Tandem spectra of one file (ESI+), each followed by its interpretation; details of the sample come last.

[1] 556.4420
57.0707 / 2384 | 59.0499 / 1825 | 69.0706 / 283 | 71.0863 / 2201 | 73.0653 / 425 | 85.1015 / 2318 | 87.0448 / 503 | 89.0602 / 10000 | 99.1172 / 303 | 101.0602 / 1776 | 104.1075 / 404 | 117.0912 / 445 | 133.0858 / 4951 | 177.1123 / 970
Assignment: Likely Octaethylene glycol monododecyl ether, CCCCCCCCCCCCOCCOCCOCCOCCOCCOCCOCCOCCO or a close isomer (C28H58O9, [M+NH4]+). Class: Organooxygen compounds. tR 1388 s.
Candidates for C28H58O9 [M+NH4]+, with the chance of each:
Octaethylene glycol monododecyl ether, CCCCCCCCCCCCOCCOCCOCCOCCOCCOCCOCCOCCO (0.73)
not listed (0.27)
Peak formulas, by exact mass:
57.0707 C4H9+
59.0499 C3H7O+
71.0863 C5H11+
73.0653 C4H9O+
85.1015 C6H13+
87.0448 C4H7O2+
89.0602 C4H9O2+
101.0602 C5H9O2+
117.0912 C6H13O2+
133.0858 C6H13O3+
177.1123 C8H17O4+

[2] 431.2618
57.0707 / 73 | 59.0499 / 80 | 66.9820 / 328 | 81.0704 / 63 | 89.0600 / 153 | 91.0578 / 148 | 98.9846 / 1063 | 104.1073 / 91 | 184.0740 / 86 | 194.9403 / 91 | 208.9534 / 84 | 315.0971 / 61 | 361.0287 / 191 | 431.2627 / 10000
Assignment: Ion C20H40NaO8+, likely [M+Na]+ of C20H40O8; structure open. Class: Carboxylic acids and derivatives. This ion alone may not settle the call. tR 1389 s.
Peak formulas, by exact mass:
57.0707 C4H9+
59.0499 C3H7O+
81.0704 C6H9+
89.0600 C4H9O2+
431.2627 C20H40NaO8+ precursor

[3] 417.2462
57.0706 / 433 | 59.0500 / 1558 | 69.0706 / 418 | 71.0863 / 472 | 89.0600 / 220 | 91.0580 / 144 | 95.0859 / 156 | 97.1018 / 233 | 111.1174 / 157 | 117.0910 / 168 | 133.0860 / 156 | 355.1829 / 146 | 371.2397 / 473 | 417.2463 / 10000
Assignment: Small ions: 133.0860 C6H13O3+, 117.0910 C6H13O2+, 111.1174 C8H15+, 97.1018 C7H13+, 95.0859 C7H11+, 89.0600 C4H9O2+. tR 1389 s.

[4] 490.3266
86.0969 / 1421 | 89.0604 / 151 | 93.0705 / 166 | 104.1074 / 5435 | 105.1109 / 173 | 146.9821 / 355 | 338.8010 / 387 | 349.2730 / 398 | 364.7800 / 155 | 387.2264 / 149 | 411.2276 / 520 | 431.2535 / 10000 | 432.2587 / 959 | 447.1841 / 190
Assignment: Probably LPC O-15:0, C23H50NO6P, as [M+Na]+. tR 1389 s.
Peak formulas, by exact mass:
86.0969 C5H12N+
104.1074 C5H14NO+
431.2535 C20H41NaO6P+

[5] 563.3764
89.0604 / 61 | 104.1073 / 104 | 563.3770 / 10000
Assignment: The ion is C27H56NaO10+. This ion alone may not settle the call. tR 1389 s.

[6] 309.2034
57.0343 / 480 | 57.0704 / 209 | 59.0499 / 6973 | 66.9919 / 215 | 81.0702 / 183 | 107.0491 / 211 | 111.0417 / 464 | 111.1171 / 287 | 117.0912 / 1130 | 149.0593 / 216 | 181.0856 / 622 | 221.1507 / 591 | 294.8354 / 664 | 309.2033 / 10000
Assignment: Tentatively 2,2,4-Trimethyl-1,3-pentadienol diisobutyrate, CC(C)C(=O)OCC(C)(C)C(OC(=O)C(C)C)C(C)C (C16H30O4, [M+Na]+). tR 1392 s.
Candidates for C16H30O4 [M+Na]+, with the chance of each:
2,2,4-Trimethyl-1,3-pentadienol diisobutyrate, CC(C)C(=O)OCC(C)(C)C(OC(=O)C(C)C)C(C)C (0.52)
not listed (0.48)
Peak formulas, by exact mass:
57.0343 C3H5O+
59.0499 C3H7O+
111.0417 C4H8NaO2+
111.1171 C8H15+
117.0912 C6H13O2+
309.2033 C16H30NaO4+ precursor

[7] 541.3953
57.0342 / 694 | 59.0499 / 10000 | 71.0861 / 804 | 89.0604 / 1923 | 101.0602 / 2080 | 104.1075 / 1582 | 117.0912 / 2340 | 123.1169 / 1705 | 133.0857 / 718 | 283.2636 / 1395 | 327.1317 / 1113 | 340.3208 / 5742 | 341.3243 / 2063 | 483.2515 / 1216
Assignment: Tentatively PPG (9), CC(O)COC(C)COC(C)COC(C)COC(C)COC(C)COC(C)COC(C)COC(C)CO (C27H56O10, [M+H]+). Class: Organooxygen compounds. tR 1392 s.
Candidates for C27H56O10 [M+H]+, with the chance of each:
PPG (9), CC(O)COC(C)COC(C)COC(C)COC(C)COC(C)COC(C)COC(C)COC(C)CO (0.63)
not listed (0.37)
Peak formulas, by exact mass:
57.0342 C3H5O+
59.0499 C3H7O+
71.0861 C5H11+
89.0604 C4H9O2+
101.0602 C5H9O2+
117.0912 C6H13O2+
123.1169 C9H15+
133.0857 C6H13O3+
283.2636 C18H35O2+

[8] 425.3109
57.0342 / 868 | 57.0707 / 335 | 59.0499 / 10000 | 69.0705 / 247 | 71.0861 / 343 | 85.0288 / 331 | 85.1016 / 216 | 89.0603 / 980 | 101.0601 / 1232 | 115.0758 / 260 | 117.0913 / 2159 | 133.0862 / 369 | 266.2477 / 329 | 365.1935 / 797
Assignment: Likely PPG (7), CC(O)COC(C)COC(C)COC(C)COC(C)COC(C)COC(C)CO (C21H44O8, [M+H]+). Class: Organooxygen compounds. tR 1392 s.
Candidates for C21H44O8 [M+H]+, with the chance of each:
PPG (7), CC(O)COC(C)COC(C)COC(C)COC(C)COC(C)COC(C)CO (0.71)
not listed (0.29)
Peak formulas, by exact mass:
57.0342 C3H5O+
59.0499 C3H7O+
89.0603 C4H9O2+
101.0601 C5H9O2+
117.0913 C6H13O2+

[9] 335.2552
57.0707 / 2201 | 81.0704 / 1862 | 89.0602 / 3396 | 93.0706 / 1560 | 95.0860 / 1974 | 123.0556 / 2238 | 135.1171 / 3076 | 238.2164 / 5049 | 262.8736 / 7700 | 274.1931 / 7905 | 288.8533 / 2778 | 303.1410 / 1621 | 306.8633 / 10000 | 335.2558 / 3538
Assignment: Small ions: 135.1171 C10H15+, 123.0556 C6H7N2O+, 95.0860 C7H11+, 93.0706 C7H9+, 89.0602 C4H9O2+, 81.0704 C6H9+. tR 1393 s.

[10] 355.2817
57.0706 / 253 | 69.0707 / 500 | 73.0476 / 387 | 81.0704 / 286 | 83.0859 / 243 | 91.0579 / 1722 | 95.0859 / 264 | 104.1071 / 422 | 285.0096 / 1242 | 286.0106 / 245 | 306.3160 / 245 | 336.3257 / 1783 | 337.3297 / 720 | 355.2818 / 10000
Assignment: Small ions: 104.1071 C5H14NO+, 95.0859 C7H11+, 83.0859 C6H11+, 81.0704 C6H9+. tR 1393 s.

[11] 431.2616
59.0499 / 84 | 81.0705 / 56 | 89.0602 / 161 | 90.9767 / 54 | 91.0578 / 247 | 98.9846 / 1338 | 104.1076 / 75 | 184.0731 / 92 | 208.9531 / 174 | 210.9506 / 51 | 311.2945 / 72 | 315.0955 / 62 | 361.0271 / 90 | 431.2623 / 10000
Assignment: Ion C20H40NaO8+, likely [M+Na]+ of C20H40O8; structure open. Class: Carboxylic acids and derivatives. This ion alone may not settle the call. tR 1395 s.
Peak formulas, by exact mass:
59.0499 C3H7O+
81.0705 C6H9+
89.0602 C4H9O2+
431.2623 C20H40NaO8+ precursor

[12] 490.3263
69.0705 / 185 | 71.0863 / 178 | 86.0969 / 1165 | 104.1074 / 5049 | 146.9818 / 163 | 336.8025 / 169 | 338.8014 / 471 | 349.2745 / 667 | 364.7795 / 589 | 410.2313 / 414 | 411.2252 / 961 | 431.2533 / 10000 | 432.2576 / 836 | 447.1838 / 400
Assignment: The ion is C23H50NNaO6P+. tR 1395 s.

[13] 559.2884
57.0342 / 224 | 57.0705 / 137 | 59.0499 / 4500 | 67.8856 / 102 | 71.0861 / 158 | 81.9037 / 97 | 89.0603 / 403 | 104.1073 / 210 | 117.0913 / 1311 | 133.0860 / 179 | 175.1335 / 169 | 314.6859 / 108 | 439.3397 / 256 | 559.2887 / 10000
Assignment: Small ions: 117.0913 C6H13O2+, 89.0603 C4H9O2+. tR 1395 s.

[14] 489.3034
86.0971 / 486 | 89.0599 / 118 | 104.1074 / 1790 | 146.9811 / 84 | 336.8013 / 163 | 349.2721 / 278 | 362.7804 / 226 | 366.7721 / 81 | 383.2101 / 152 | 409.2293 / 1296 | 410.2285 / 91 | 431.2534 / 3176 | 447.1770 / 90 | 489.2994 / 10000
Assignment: Small ions: 104.1074 C5H14NO+, 86.0971 C5H12N+. tR 1396 s.

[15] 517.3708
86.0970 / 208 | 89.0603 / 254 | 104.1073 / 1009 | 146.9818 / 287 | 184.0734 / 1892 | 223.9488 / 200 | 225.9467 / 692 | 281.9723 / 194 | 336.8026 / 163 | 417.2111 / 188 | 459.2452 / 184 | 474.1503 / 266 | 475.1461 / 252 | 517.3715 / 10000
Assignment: Small ions: 104.1073 C5H14NO+, 89.0603 C4H9O2+, 86.0970 C5H12N+. tR 1397 s.

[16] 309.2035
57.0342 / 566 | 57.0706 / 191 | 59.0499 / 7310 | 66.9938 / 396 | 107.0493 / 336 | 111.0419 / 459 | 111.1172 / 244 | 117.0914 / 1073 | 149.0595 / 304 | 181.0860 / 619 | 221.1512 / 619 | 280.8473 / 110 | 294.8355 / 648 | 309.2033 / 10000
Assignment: Tentatively 2,2,4-Trimethyl-1,3-pentadienol diisobutyrate, CC(C)C(=O)OCC(C)(C)C(OC(=O)C(C)C)C(C)C (C16H30O4, [M+Na]+). tR 1397 s.
Candidates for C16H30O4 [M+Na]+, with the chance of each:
2,2,4-Trimethyl-1,3-pentadienol diisobutyrate, CC(C)C(=O)OCC(C)(C)C(OC(=O)C(C)C)C(C)C (0.52)
not listed (0.48)
Peak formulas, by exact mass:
57.0342 C3H5O+
59.0499 C3H7O+
107.0493 C7H7O+
111.0419 C4H8NaO2+
117.0914 C6H13O2+
221.1512 C12H22NaO2+
309.2033 C16H30NaO4+ precursor

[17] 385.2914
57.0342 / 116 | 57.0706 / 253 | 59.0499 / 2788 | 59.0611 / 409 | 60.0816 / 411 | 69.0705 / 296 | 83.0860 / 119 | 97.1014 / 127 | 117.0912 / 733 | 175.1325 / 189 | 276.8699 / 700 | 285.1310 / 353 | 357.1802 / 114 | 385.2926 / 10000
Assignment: Small ions: 117.0912 C6H13O2+, 69.0705 C5H9+. tR 1398 s.

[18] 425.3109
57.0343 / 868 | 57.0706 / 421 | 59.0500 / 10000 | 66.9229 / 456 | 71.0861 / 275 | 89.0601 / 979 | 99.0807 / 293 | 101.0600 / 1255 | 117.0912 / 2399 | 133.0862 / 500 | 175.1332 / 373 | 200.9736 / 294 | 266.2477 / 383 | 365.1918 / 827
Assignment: Likely PPG (7), CC(O)COC(C)COC(C)COC(C)COC(C)COC(C)COC(C)CO (C21H44O8, [M+H]+). Class: Organooxygen compounds. tR 1398 s.
Candidates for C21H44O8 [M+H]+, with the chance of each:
PPG (7), CC(O)COC(C)COC(C)COC(C)COC(C)COC(C)COC(C)CO (0.71)
not listed (0.29)
Peak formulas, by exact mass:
57.0343 C3H5O+
57.0706 C4H9+
59.0500 C3H7O+
89.0601 C4H9O2+
101.0600 C5H9O2+
117.0912 C6H13O2+
133.0862 C6H13O3+

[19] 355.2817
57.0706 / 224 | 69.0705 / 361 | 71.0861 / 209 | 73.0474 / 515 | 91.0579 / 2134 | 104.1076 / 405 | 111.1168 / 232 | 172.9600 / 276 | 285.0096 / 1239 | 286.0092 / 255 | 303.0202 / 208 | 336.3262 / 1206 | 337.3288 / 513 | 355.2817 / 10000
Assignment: Small ions: 111.1168 C8H15+, 104.1076 C5H14NO+, 71.0861 C5H11+, 69.0705 C5H9+. tR 1399 s.

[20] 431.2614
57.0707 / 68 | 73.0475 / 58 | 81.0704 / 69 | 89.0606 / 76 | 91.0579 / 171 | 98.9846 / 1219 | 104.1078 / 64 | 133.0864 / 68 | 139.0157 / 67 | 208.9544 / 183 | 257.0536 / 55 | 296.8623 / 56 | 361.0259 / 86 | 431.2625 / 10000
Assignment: Ion C20H40NaO8+, likely [M+Na]+ of C20H40O8; structure open. This ion alone may not settle the call. tR 1401 s.
Peak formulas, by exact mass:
57.0707 C4H9+
81.0704 C6H9+
89.0606 C4H9O2+
133.0864 C6H13O3+
431.2625 C20H40NaO8+ precursor

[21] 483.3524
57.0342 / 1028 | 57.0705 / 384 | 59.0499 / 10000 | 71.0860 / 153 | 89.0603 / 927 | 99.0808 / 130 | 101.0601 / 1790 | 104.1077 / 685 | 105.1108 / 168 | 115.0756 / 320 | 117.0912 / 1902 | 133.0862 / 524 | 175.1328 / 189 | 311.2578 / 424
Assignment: Likely PPG (8), CC(O)COC(C)COC(C)COC(C)COC(C)COC(C)COC(C)COC(C)CO or a close isomer (C24H50O9, [M+H]+). Class: Organooxygen compounds. tR 1401 s.
Candidates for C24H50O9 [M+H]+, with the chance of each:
PPG (8), CC(O)COC(C)COC(C)COC(C)COC(C)COC(C)COC(C)COC(C)CO (0.21)
CC(O)COC(C)COC(C)COC(C)COCC(C)OCC(C)OCC(C)OCC(C)O (0.13)
not listed (0.66)
Peak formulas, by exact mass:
57.0342 C3H5O+
59.0499 C3H7O+
89.0603 C4H9O2+
101.0601 C5H9O2+
117.0912 C6H13O2+
133.0862 C6H13O3+

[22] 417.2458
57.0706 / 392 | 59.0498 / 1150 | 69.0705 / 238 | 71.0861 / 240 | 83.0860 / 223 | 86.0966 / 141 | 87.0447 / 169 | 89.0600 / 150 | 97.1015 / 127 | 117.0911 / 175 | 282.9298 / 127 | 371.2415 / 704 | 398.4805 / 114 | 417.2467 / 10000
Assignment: Precursor loses CH2O2 to 371.2415. Small ions: 117.0911 C6H13O2+, 97.1015 C7H13+, 89.0600 C4H9O2+, 87.0447 C4H7O2+, 86.0966 C5H12N+, 83.0860 C6H11+, 71.0861 C5H11+, 69.0705 C5H9+, 59.0498 C3H7O+. tR 1403 s.

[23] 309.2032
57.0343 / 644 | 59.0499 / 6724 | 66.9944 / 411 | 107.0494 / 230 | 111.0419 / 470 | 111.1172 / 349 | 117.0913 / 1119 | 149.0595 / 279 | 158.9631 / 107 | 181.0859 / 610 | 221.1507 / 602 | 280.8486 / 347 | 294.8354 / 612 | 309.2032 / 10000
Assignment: Tentatively 2,2,4-Trimethyl-1,3-pentadienol diisobutyrate, CC(C)C(=O)OCC(C)(C)C(OC(=O)C(C)C)C(C)C (C16H30O4, [M+Na]+). tR 1403 s.
Candidates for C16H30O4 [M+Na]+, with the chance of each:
2,2,4-Trimethyl-1,3-pentadienol diisobutyrate, CC(C)C(=O)OCC(C)(C)C(OC(=O)C(C)C)C(C)C (0.52)
not listed (0.48)
Peak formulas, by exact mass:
57.0343 C3H5O+
59.0499 C3H7O+
111.0419 C4H8NaO2+
111.1172 C8H15+
117.0913 C6H13O2+
309.2032 C16H30NaO4+ precursor

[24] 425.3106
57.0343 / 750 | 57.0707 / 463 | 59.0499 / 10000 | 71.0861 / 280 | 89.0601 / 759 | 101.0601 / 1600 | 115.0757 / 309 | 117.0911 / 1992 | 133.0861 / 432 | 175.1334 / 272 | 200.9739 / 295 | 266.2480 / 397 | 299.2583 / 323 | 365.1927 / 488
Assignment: Likely PPG (7), CC(O)COC(C)COC(C)COC(C)COC(C)COC(C)COC(C)CO (C21H44O8, [M+H]+). Class: Organooxygen compounds. tR 1404 s.
Candidates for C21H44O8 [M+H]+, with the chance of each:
PPG (7), CC(O)COC(C)COC(C)COC(C)COC(C)COC(C)COC(C)CO (0.71)
not listed (0.29)
Peak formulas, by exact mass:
57.0343 C3H5O+
57.0707 C4H9+
59.0499 C3H7O+
89.0601 C4H9O2+
101.0601 C5H9O2+
117.0911 C6H13O2+
133.0861 C6H13O3+

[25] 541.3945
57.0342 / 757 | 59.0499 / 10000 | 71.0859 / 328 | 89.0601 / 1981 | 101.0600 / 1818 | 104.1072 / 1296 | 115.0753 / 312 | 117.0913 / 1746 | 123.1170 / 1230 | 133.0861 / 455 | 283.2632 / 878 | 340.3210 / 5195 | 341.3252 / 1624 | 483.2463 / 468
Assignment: Tentatively PPG (9), CC(O)COC(C)COC(C)COC(C)COC(C)COC(C)COC(C)COC(C)COC(C)CO (C27H56O10, [M+H]+). Class: Organooxygen compounds. tR 1404 s.
Candidates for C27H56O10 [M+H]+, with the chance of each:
PPG (9), CC(O)COC(C)COC(C)COC(C)COC(C)COC(C)COC(C)COC(C)COC(C)CO (0.63)
not listed (0.37)
Peak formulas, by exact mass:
57.0342 C3H5O+
59.0499 C3H7O+
89.0601 C4H9O2+
101.0600 C5H9O2+
117.0913 C6H13O2+
123.1170 C9H15+
133.0861 C6H13O3+
283.2632 C18H35O2+

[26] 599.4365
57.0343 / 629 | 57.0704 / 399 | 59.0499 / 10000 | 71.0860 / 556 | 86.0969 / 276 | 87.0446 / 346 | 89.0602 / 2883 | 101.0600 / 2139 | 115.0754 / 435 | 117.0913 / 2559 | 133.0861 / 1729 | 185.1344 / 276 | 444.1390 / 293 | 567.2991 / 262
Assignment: [M+H]+ of C30H62O11; a weak lead is CC(O)COC(C)COC(C)COC(C)COC(C)COCC(C)OCC(C)OCC(C)OCC(C)OCC(C)O or something close to it. Class: Organooxygen compounds. tR 1405 s.
Candidates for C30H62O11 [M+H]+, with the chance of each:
PPG (10), CC(O)COC(C)COC(C)COC(C)COC(C)COC(C)COC(C)COC(C)COC(C)COC(C)CO (0.30)
CC(O)COC(C)COC(C)COC(C)COC(C)COCC(C)OCC(C)OCC(C)OCC(C)OCC(C)O (0.13)
not listed (0.57)
Peak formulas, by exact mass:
57.0343 C3H5O+
59.0499 C3H7O+
71.0860 C5H11+
89.0602 C4H9O2+
101.0600 C5H9O2+
115.0754 C6H11O2+
117.0913 C6H13O2+
133.0861 C6H13O3+

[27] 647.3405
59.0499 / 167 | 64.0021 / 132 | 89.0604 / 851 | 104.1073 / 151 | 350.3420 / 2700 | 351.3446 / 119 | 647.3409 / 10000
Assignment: Small ions: 104.1073 C5H14NO+, 89.0604 C4H9O2+. tR 1405 s.

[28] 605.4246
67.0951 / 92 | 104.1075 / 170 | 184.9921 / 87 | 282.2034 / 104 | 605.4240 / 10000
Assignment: Best ion formula, uncertain: C30H62NaO10+. This ion alone may not settle the call. tR 1405 s.

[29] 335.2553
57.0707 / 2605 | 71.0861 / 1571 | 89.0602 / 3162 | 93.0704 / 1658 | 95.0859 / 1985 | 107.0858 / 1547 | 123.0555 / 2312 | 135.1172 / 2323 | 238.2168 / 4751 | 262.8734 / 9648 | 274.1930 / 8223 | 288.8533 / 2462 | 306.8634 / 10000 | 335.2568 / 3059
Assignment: Small ions: 135.1172 C10H15+, 123.0555 C6H7N2O+, 107.0858 C8H11+, 95.0859 C7H11+, 93.0704 C7H9+, 89.0602 C4H9O2+, 71.0861 C5H11+. tR 1406 s.

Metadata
Organism or sample type: Bathymodiolus gladius
Instrument: Q Exactive
Preparation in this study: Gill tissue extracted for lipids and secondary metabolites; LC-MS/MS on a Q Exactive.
Material: gill tissue
Data set: Bathymodiolus comp
Tags: metabolomics
